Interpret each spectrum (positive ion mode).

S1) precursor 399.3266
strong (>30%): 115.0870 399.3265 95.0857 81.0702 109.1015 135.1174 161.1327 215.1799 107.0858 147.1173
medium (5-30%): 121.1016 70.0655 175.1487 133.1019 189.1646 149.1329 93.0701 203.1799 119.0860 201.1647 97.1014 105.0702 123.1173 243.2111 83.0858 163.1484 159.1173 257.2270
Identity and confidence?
Small ions: 163.1484 C12H19+, 161.1327 C12H17+, 159.1173 C12H15+, 149.1329 C11H17+, 147.1173 C11H15+, 135.1174 C10H15+, 133.1019 C10H13+, 123.1173 C9H15+, 121.1016 C9H13+, 119.0860 C9H11+, 115.0870 C5H11N2O+, 109.1015 C8H13+, 107.0858 C8H11+, 105.0702 C8H9+, 97.1014 C7H13+, 95.0857 C7H11+, 93.0701 C7H9+, 83.0858 C6H11+, 81.0702 C6H9+, 70.0655 C4H8N+. Possible markers: 70.0655 (proline immonium). Formula: undetermined. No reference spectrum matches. RT 292 s.

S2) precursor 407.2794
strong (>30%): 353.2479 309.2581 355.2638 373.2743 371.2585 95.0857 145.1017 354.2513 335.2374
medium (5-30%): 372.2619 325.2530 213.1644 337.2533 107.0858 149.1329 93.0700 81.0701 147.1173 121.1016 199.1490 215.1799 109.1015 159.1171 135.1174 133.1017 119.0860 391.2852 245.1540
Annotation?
C24H39O5+; most likely C24H38O5 as [M+H]+. No structure assigned. Class: Steroids and steroid derivatives. RT 292 s.
Structure candidates for C24H38O5 [M+H]+, most likely first: 3-Dehydrocholic acid, CC(CCC(=O)O)C1CCC2C3C(O)CC4CC(=O)CCC4(C)C3CC(O)C12C: 18%; 6alpha,7alpha-Dihydroxy-3-oxo-5beta-cholan-24-oic Acid, CC(CCC(=O)O)C1CCC2C3C(O)C(O)C4CC(=O)CCC4(C)C3CCC12C: 8%; CC(CCC(=O)O)C1CCC2C3C(O)CC4CC(O)CCC4(C)C3C(=O)CC12C: 4%; CC(CCC(=O)O)C1CC(=O)C2C3CCC4CC(O)CCC4(C)C3CC(O)C12C: 3%; something else: 67%
Peak assignments: 81.0701 C6H9+; 93.0700 C7H9+; 95.0857 C7H11+; 107.0858 C8H11+; 109.1015 C8H13+; 119.0860 C9H11+; 121.1016 C9H13+; 133.1017 C10H13+; 135.1174 C10H15+; 145.1017 C11H13+; 147.1173 C11H15+; 149.1329 C11H17+; 159.1171 C12H15+; 199.1490 C15H19+; 213.1644 C16H21+ (loss of C8H18O5); 215.1799 C16H23+ (loss of C8H16O5); 245.1540 C16H21O2+ (loss of C8H18O3); 309.2581 C23H33+ (loss of CH6O5); 325.2530 C23H33O+ (loss of CH6O4); 335.2374 C24H31O+ (loss of H8O4); 353.2479 C24H33O2+ (loss of 3 H2O); 371.2585 C24H35O3+ (loss of 2 H2O)

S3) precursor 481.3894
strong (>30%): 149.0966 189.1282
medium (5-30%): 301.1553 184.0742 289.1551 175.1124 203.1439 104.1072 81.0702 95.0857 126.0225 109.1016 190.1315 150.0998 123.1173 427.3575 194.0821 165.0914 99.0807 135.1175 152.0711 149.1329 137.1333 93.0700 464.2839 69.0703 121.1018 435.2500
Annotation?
Tentative composition C29H53O5+. This ion alone may not settle the call. RT 288 s.
Peak assignments: 69.0703 C5H9+; 81.0702 C6H9+; 93.0700 C7H9+; 95.0857 C7H11+; 99.0807 C6H11O+; 109.1016 C8H13+; 121.1018 C9H13+; 123.1173 C9H15+; 135.1175 C10H15+; 137.1333 C10H17+; 149.0966 C10H13O+; 149.1329 C11H17+; 165.0914 C10H13O2+; 175.1124 C12H15O+; 184.0742 C9H12O4+•; 189.1282 C13H17O+; 203.1439 C14H19O+; 427.3575 C29H47O2+ (loss of 3 H2O)

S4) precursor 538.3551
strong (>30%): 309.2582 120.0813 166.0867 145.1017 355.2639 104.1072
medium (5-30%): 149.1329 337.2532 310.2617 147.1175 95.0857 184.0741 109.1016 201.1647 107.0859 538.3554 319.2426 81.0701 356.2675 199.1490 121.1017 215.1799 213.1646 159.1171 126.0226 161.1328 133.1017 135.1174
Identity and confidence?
Tentative composition C33H48NO5+. This spectrum alone may not be enough to confirm it. RT 293 s.
Structure candidates for C33H47NO5 [M+H]+, most likely first: CC(CCC(=O)NC(Cc1ccccc1)C(=O)O)C1CCC2C3CCC4CC(=O)CCC4(C)C3CC(O)C12C (in silico): 14%; 7-oxophenylalaninolithocholic acid, CC(CCC(=O)NC(Cc1ccccc1)C(=O)O)C1CCC2C3C(=O)CC4CC(O)CCC4(C)C3CCC12C: 5%; something else: 81%
Peak assignments: 81.0701 C6H9+; 95.0857 C7H11+; 104.1072 C5H14NO+; 107.0859 C8H11+; 109.1016 C8H13+; 120.0813 C8H10N+; 121.1017 C9H13+; 133.1017 C10H13+; 135.1174 C10H15+; 145.1017 C11H13+; 147.1175 C11H15+; 149.1329 C11H17+; 159.1171 C12H15+; 161.1328 C12H17+; 166.0867 C9H12NO2+; 184.0741 C9H12O4+•; 199.1490 C15H19+; 201.1647 C15H21+; 213.1646 C16H21+; 215.1799 C16H23+; 309.2582 C23H33+; 319.2426 C24H31+; 337.2532 C24H33O+; 355.2639 C24H35O2+ (loss of C9H13NO3); 538.3554 C33H48NO5+ precursor

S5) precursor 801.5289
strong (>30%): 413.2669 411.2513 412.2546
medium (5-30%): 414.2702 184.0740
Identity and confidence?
Tentative composition C48H74NaO8+. This ion alone may not settle the call. RT 287 s.
Peak assignments: 184.0740 C9H12O4+•; 411.2513 C24H36NaO4+; 413.2669 C24H38NaO4+

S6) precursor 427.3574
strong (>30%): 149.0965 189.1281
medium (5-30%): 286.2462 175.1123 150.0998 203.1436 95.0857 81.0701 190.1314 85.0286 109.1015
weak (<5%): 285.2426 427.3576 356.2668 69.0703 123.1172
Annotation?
C29H47O2+; most likely C29H46O2 as [M+H]+. No structure assigned. Class: Prenol lipids. RT 284 s.
Structure candidates for C29H46O2 [M+H]+, most likely first: CC(C)=CCCC(C)=CCCC(C)CCCC1(C)CCc2c(C)c(O)c(C)c(C)c2O1: 14%; CC(=CCCC1(C)CCc2c(C)cc(C)c(C)c2O1)CCC=C(C)CCCC(C)CO (in silico): 9%; something else: 77%
Peak assignments: 81.0701 C6H9+; 85.0286 C4H5O2+; 95.0857 C7H11+; 109.1015 C8H13+; 149.0965 C10H13O+; 175.1123 C12H15O+; 189.1281 C13H17O+; 203.1436 C14H19O+; 427.3576 C29H47O2+ precursor

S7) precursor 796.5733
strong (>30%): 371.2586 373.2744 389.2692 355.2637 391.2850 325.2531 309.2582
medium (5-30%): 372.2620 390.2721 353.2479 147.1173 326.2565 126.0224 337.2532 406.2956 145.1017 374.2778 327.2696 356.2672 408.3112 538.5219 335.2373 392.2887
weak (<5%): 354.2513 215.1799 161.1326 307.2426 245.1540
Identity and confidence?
Tentative composition C48H78NO8+. RT 287 s.
Structure candidates for C48H74O8 [M+NH4]+, most likely first: CC(CCC(=O)O)C1CCC2C3CCC4CC(OC(=O)CCC(C)C5CCC6C7C(O)CC8CC(O)CCC8(C)C7CC(=O)C56C)CCC4(C)C3CC(=O)C12C (in silico): 13%; something else: 87%
Peak assignments: 145.1017 C11H13+; 147.1173 C11H15+; 161.1326 C12H17+; 215.1799 C16H23+; 245.1540 C16H21O2+; 307.2426 C23H31+; 309.2582 C23H33+; 325.2531 C23H33O+; 327.2696 C23H35O+; 335.2373 C24H31O+; 337.2532 C24H33O+; 353.2479 C24H33O2+; 355.2637 C24H35O2+; 371.2586 C24H35O3+; 373.2744 C24H37O3+; 389.2692 C24H37O4+; 391.2850 C24H39O4+; 406.2956 C24H40NO4+; 408.3112 C24H42NO4+; 538.5219 C34H68NO3+

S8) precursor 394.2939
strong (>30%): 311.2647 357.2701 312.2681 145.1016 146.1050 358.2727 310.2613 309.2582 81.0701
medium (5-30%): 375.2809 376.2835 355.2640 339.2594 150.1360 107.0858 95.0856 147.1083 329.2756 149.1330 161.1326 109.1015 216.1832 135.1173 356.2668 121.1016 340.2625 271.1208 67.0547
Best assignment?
Neutral losses: H2O to 376.2835, 2 H2O to 358.2727, 3 H2O to 340.2625. Small ions: 161.1326 C12H17+, 149.1330 C11H17+, 145.1016 C11H13+, 135.1173 C10H15+, 121.1016 C9H13+, 109.1015 C8H13+, 107.0858 C8H11+, 95.0856 C7H11+, 81.0701 C6H9+, 67.0547 C5H7+. Formula: undetermined. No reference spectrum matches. RT 283 s.

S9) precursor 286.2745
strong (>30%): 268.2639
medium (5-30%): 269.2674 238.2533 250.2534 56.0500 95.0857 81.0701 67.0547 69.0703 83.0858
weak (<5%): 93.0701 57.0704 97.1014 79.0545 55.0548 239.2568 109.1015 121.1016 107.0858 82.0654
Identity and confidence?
C17H36NO2+; most likely C17H35NO2 as [M+H]+. No structure assigned. Class: Organooxygen compounds. RT 289 s.
Peak assignments: 56.0500 C3H6N+; 57.0704 C4H9+; 67.0547 C5H7+; 69.0703 C5H9+; 79.0545 C6H7+; 81.0701 C6H9+; 83.0858 C6H11+; 93.0701 C7H9+ (loss of C10H27NO2); 95.0857 C7H11+ (loss of C10H25NO2); 97.1014 C7H13+ (loss of C10H23NO2); 238.2533 C16H32N+ (loss of CH4O2); 250.2534 C17H32N+ (loss of 2 H2O); 268.2639 C17H34NO+ (loss of H2O)

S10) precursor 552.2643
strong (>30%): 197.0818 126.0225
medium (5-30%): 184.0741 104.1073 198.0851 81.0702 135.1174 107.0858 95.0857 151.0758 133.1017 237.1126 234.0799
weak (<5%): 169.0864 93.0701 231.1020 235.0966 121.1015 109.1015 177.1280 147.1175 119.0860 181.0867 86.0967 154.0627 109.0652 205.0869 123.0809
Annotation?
Tentative composition C24H42NO13+. This spectrum alone may not be enough to confirm it. RT 287 s.
Peak assignments: 81.0702 C6H9+; 93.0701 C7H9+; 95.0857 C7H11+; 107.0858 C8H11+; 121.1015 C9H13+; 133.1017 C10H13+; 135.1174 C10H15+; 151.0758 C9H11O2+; 169.0864 C9H13O3+; 184.0741 C9H12O4+•; 197.0818 C10H13O4+; 231.1020 C14H15O3+; 235.0966 C13H15O4+; 237.1126 C13H17O4+

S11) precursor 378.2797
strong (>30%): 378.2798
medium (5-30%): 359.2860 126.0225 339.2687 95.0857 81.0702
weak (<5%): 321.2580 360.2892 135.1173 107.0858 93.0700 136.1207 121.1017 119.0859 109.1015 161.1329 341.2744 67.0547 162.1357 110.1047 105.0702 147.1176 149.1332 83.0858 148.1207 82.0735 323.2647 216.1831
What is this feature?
Small ions: 161.1329 C12H17+, 149.1332 C11H17+, 147.1176 C11H15+, 135.1173 C10H15+, 121.1017 C9H13+, 119.0859 C9H11+, 109.1015 C8H13+, 107.0858 C8H11+, 105.0702 C8H9+, 95.0857 C7H11+, 93.0700 C7H9+, 83.0858 C6H11+, 81.0702 C6H9+, 67.0547 C5H7+. Formula: undetermined. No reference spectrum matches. RT 294 s.

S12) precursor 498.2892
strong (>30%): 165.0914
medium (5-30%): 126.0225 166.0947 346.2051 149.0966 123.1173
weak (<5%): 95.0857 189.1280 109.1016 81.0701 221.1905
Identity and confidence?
C26H44NO6S+; most likely C26H43NO6S as [M+H]+. No structure assigned. Class: Prenol lipids. RT 284 s.
Structure candidates for C26H43NO6S [M+H]+, most likely first: Cc1c(C)c2c(c(C)c1O)CCC(C)(CCCC(C)CCCC(C)C(=O)NCCS(=O)(=O)O)O2 (in silico): 15%; something else: 85%
Peak assignments: 95.0857 C7H11+; 109.1016 C8H13+; 123.1173 C9H15+; 126.0225 C2H8NO3S+; 149.0966 C10H13O+; 165.0914 C10H13O2+; 189.1280 C13H17O+; 346.2051 C17H32NO4S+ (loss of C9H12O2)

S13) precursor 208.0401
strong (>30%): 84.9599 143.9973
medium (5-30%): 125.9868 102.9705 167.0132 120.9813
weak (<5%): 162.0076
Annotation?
Probably not a sample metabolite as such: calcium adduct ion, CaC7H10N3O2+. RT 285 s.

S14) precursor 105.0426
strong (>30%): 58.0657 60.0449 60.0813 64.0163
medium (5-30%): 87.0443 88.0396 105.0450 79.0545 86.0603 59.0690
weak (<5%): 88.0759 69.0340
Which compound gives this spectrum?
Ion formula C4H6N2Na+; adduct and structure open. This ion alone may not settle the call. RT 289 s.

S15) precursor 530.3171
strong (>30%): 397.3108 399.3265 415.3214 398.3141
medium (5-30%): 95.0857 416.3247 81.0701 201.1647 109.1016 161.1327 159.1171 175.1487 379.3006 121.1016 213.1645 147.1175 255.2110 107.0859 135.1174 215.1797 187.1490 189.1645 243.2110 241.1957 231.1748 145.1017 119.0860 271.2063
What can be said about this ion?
Small ions: 161.1327 C12H17+, 159.1171 C12H15+, 147.1175 C11H15+, 145.1017 C11H13+, 135.1174 C10H15+, 121.1016 C9H13+, 119.0860 C9H11+, 109.1016 C8H13+, 107.0859 C8H11+, 95.0857 C7H11+, 81.0701 C6H9+. Formula: undetermined. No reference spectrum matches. RT 291 s.

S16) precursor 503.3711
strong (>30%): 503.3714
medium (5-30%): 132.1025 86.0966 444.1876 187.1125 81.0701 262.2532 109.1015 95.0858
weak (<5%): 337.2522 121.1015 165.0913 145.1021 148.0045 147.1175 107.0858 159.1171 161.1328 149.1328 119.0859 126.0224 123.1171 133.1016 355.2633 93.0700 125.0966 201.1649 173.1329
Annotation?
Small ions: 173.1329 C13H17+, 161.1328 C12H17+, 159.1171 C12H15+, 149.1328 C11H17+, 147.1175 C11H15+, 145.1021 C11H13+, 133.1016 C10H13+, 132.1025 C6H14NO2+, 125.0966 C8H13O+, 123.1171 C9H15+, 121.1015 C9H13+, 119.0859 C9H11+, 109.1015 C8H13+, 107.0858 C8H11+, 95.0858 C7H11+, 93.0700 C7H9+, 86.0966 C5H12N+, 81.0701 C6H9+. Possible markers: 86.0966 (leucine or isoleucine immonium). Formula: undetermined. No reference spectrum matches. RT 284 s.

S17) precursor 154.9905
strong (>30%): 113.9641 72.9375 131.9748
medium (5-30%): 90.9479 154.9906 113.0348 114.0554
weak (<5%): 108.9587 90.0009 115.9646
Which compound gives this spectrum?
Likely inorganic or metal-containing ion. RT 283 s.

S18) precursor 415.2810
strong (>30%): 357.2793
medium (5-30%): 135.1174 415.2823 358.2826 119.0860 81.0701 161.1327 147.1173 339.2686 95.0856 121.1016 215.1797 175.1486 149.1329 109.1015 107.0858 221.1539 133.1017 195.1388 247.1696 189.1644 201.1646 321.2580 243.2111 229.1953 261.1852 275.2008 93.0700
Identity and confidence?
Likely ChenoDeoxyCholic acid, CC(CCC(=O)O)C1CCC2C3C(O)CC4CC(O)CCC4(C)C3CCC12C or a close isomer (C24H40O4, [M+Na]+). Class: Steroids and steroid derivatives. RT 294 s.
Structure candidates for C24H40O4 [M+Na]+, most likely first: Deoxycholic acid, CC(CCC(=O)O)C1CCC2C3CCC4CC(O)CCC4(C)C3CC(O)C12C: 30%; CC(CCC(=O)O)C1CCC2C3CCC4CC(O)CCC4(C)C3C(O)CC12C: 7%; ChenoDeoxyCholic acid, CC(CCC(=O)O)C1CCC2C3C(O)CC4CC(O)CCC4(C)C3CCC12C: 7%; something else: 56%
Peak assignments: 81.0701 C6H9+; 93.0700 C7H9+; 95.0856 C7H11+; 107.0858 C8H11+; 109.1015 C8H13+; 119.0860 C9H11+; 121.1016 C9H13+; 133.1017 C10H13+; 135.1174 C10H15+; 147.1173 C11H15+; 149.1329 C11H17+; 161.1327 C12H17+; 175.1486 C13H19+; 189.1644 C14H21+; 195.1388 C12H19O2+; 201.1646 C15H21+; 215.1797 C16H23+; 221.1539 C14H21O2+ (loss of C10H19NaO2); 229.1953 C17H25+ (loss of C7H15NaO4); 243.2111 C18H27+ (loss of C6H13NaO4); 247.1696 C16H23O2+ (loss of C8H17NaO2); 261.1852 C17H25O2+ (loss of C7H15NaO2); 275.2008 C18H27O2+ (loss of C6H13NaO2); 321.2580 C24H33+ (loss of H7NaO4); 339.2686 C24H35O+ (loss of H5NaO3); 357.2793 C24H37O2+ (loss of H3NaO2); 415.2823 C24H40NaO4+ precursor

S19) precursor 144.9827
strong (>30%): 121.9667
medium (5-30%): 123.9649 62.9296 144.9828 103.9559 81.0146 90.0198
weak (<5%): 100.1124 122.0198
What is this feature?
Likely inorganic or metal-containing ion. RT 288 s.

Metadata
Sample origin: Mus musculus
Instrument: Q-Exactive
Preparation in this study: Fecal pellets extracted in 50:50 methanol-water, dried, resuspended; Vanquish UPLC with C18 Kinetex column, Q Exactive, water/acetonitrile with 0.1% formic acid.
Material: feces
Dataset: assorted dataset
